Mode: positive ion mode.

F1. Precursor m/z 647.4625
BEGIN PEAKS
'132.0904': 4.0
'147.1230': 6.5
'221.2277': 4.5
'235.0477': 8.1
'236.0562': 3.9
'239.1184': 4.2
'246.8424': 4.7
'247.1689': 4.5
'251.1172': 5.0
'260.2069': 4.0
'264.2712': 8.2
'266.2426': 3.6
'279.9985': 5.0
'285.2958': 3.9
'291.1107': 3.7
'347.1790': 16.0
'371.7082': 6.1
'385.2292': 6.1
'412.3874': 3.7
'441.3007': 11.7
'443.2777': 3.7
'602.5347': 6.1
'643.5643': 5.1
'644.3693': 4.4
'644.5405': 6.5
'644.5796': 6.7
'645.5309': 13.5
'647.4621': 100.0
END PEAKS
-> Small ions: 147.1230 C5H15N4O+. Eluted at 838 s.

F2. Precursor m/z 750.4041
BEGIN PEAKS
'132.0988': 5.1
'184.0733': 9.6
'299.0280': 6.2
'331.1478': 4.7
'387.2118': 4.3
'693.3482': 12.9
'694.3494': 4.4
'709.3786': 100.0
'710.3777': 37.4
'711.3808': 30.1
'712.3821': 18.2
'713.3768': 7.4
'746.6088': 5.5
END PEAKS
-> Ranked ion formulas (unconfirmed): C32H65NO16P+ 0.15. Eluted at 830 s.

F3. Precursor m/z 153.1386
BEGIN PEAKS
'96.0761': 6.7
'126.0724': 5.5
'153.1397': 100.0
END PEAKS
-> Ion formula probably C9H17N2+. A better scan would help confirm this. Eluted at 837 s.

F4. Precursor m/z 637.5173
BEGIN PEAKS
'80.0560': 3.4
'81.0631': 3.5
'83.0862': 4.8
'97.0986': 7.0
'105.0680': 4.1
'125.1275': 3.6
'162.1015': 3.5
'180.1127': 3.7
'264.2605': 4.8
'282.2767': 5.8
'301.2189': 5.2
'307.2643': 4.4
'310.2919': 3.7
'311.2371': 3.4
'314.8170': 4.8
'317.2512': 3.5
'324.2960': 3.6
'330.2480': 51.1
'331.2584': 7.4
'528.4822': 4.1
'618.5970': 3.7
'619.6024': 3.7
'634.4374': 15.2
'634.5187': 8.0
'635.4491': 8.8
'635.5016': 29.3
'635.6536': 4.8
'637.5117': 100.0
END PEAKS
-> Ion formula probably C40H70NaO4+. Another ion of the same compound would help confirm this. Eluted at 824 s.

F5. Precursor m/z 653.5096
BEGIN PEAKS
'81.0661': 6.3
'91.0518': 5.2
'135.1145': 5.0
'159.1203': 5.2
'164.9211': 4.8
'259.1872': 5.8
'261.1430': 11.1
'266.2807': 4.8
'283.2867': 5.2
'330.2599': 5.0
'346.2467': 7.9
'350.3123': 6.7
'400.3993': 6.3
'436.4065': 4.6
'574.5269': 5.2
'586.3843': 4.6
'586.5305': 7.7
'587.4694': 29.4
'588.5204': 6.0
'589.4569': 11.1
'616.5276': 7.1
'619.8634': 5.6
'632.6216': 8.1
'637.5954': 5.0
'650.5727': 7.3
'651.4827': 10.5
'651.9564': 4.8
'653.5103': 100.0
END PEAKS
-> Ion formula probably C40H70NaO5+. Another ion of the same compound would help confirm this. Eluted at 844 s.

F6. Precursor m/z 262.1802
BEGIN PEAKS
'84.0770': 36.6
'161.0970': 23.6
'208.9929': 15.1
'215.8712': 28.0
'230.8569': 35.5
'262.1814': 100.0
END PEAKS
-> Ion formula probably C16H24NO2+. Eluted at 834 s.

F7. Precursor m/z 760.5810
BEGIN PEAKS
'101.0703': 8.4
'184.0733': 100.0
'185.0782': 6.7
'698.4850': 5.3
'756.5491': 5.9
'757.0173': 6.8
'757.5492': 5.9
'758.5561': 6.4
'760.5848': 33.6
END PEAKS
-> Likely the lipid PC 34:1 (C42H82NO8P, [M+H]+). (p = 0.75). Eluted at 821 s.
Assigned peaks: m/z 184.0733 C5H15NO4P+; m/z 760.5848 precursor

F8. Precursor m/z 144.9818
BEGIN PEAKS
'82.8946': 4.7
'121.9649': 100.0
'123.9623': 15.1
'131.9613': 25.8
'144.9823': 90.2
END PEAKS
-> Reads as inorganic or metal-containing ion. (p = 0.80). Eluted at 825 s.

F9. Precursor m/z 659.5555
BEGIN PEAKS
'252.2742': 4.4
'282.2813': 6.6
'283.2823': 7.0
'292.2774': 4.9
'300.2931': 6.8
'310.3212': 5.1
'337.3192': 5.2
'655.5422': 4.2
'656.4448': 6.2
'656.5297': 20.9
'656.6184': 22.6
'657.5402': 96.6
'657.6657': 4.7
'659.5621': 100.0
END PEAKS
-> Reads as inorganic or metal-containing ion. A better scan would help confirm this. (p = 0.78). Eluted at 828 s.

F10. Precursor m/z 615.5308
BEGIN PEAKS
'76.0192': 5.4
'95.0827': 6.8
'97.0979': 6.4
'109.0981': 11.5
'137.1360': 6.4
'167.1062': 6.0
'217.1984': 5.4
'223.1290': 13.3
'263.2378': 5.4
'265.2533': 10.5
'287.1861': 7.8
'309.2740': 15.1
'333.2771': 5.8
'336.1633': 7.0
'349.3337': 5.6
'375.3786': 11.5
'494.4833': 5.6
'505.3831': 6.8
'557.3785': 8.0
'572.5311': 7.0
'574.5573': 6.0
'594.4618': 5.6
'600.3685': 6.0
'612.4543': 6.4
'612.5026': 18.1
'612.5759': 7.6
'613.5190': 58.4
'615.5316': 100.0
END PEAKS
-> Ion formula probably C40H71O4+. A better scan would help confirm this. Eluted at 807 s.

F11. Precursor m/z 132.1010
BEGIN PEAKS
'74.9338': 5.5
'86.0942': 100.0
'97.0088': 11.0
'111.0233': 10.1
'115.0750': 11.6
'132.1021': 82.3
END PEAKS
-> Ion formula probably C6H14NO2+. A better scan would help confirm this. Eluted at 831 s.

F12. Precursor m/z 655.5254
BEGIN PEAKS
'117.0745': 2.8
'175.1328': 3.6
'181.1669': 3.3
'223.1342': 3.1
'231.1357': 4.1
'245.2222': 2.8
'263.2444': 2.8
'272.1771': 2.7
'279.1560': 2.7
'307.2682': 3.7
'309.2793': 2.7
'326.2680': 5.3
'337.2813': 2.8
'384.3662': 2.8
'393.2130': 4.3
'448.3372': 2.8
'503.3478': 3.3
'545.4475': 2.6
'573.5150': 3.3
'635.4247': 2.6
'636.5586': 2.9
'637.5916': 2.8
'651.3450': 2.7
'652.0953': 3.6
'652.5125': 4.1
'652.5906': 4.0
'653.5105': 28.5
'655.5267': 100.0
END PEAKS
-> Ion formula probably C37H71N2O7+. A better scan would help confirm this. Eluted at 808 s.

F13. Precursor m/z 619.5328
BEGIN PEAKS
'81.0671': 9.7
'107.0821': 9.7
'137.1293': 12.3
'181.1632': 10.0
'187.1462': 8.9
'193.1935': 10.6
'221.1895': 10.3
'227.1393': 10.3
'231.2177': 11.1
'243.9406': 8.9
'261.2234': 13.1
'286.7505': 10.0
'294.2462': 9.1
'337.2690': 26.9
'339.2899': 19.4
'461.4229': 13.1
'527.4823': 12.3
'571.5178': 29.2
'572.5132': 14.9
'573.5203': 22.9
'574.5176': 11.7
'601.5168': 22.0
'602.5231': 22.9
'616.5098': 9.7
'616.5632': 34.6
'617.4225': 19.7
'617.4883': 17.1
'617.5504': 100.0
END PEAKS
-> Ion formula probably C39H71O5+. Eluted at 800 s.

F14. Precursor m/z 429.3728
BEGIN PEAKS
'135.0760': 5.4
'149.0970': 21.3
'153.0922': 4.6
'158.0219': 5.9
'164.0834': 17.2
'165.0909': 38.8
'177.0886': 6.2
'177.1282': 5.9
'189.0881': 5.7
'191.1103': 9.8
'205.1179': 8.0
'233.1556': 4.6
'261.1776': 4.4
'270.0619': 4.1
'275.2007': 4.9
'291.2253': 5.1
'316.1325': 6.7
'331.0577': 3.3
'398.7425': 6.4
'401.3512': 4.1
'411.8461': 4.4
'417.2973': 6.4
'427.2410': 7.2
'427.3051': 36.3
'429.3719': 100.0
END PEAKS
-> Ion formula C29H49O2+; adduct and structure open. Eluted at 816 s.

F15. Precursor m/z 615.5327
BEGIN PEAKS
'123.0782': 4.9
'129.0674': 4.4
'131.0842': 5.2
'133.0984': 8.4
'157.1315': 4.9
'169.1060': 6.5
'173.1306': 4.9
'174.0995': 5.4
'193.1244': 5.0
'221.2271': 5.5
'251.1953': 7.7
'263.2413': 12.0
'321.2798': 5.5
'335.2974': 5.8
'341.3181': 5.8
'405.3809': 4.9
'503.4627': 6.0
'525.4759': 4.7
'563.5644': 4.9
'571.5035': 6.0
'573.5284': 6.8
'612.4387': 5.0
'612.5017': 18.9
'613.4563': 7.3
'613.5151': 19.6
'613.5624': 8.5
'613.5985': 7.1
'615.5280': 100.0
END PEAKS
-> Ion formula probably C40H71O4+. A better scan would help confirm this. Eluted at 832 s.

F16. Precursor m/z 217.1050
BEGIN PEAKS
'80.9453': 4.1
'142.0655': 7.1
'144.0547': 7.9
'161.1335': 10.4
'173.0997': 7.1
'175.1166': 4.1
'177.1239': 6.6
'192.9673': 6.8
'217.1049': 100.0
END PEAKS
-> Reads as inorganic or metal-containing ion. A better scan would help confirm this. (p = 0.78). Eluted at 821 s.

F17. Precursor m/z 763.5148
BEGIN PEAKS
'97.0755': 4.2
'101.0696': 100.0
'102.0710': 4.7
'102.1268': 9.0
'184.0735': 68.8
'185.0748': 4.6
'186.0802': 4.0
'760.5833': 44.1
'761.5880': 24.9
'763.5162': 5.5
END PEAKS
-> Small ions: 102.1268 C6H16N+, 101.0696 C4H9N2O+. Eluted at 841 s.

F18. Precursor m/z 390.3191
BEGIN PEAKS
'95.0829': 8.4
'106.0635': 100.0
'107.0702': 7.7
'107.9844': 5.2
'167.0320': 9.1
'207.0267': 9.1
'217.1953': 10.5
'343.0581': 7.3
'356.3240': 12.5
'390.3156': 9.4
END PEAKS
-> Ranked ion formulas (unconfirmed): C21H44NO5+ 0.08. Small ions: 107.0702 C4H11O3+. Eluted at 804 s.

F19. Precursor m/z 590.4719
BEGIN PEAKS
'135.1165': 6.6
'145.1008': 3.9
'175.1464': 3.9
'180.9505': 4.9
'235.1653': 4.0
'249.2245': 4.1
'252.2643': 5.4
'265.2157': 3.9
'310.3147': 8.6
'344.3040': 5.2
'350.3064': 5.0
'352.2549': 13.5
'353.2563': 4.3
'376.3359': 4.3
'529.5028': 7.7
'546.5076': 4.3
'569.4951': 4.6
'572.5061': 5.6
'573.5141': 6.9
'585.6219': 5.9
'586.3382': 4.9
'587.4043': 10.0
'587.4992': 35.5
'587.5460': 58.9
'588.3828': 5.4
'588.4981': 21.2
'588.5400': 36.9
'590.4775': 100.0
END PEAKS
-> Ion formula probably C34H65NNaO5+. Another ion of the same compound would help confirm this. Much of the strong signal is not assigned to this ion. Eluted at 824 s.

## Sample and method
Species: Mus musculus
MS platform: maXis
Preparation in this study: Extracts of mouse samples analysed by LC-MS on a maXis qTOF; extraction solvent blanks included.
Model: MUP-uPA
Genotype: Iga knockout
Project: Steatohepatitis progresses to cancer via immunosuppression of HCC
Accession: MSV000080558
